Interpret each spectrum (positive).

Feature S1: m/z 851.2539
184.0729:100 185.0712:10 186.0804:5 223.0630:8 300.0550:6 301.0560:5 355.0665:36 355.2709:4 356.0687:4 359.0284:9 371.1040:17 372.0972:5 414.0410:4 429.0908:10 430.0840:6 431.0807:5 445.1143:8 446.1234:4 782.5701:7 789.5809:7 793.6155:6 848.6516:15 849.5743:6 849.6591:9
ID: Reads as siloxane background ion. This scan alone may not settle the call. It comes off at 11.5 min.

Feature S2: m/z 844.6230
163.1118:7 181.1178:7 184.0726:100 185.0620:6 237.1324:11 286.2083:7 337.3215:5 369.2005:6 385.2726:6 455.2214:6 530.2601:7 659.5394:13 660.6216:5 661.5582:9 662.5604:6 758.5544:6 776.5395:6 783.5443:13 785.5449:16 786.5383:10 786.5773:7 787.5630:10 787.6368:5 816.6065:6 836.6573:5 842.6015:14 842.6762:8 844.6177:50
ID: A weak lead: PC O-42:8, C50H86NO7P, [M+H]+. This scan alone may not settle the call. It comes off at 13.1 min.
Fragment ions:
844.6177: C50H87NO7P+ precursor
786.5773: C47H81NO6P+ (loss of C3H6O)
786.5383: C46H77NO7P+ (loss of C4H10)
785.5449: C47H78O7P+ (loss of C3H9N)
660.6216: C43H82NO3+
385.2726: C25H37O3+
369.2005: C16H34O7P+

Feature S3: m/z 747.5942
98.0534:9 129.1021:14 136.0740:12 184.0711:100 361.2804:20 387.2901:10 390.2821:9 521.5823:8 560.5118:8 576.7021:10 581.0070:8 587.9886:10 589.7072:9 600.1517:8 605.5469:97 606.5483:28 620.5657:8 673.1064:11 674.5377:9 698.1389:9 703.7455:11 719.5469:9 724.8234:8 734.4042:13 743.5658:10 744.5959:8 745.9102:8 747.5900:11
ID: Ion formula probably C41H84N2O7P+. This scan alone may not settle the call. It comes off at 13.5 min.
Fragment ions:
747.5900: C41H84N2O7P+ precursor
620.5657: C36H79NO4P+
560.5118: C33H71NO3P+
361.2804: C22H37N2O2+
136.0740: C8H10NO+
129.1021: C6H13N2O+

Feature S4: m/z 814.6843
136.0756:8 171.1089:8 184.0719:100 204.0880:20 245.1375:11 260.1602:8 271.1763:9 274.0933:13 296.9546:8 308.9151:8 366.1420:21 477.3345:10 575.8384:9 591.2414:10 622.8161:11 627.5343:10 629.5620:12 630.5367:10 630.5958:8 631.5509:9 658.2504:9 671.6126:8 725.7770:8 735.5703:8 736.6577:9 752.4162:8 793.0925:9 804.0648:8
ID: By mass alone: 136.0756 C8H10NO+. It comes off at 13.6 min.

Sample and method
Organism or sample type: Homo sapiens
Acquired on: maXis
Sample metadata: method: Bruker maXis Impact II, C18 reversed-phase LC-MS/MS; material: sputum; clinical group: cystic fibrosis; extract: ethyl acetate and methanol
Project: Longitudinal CF Sputum Samples
MassIVE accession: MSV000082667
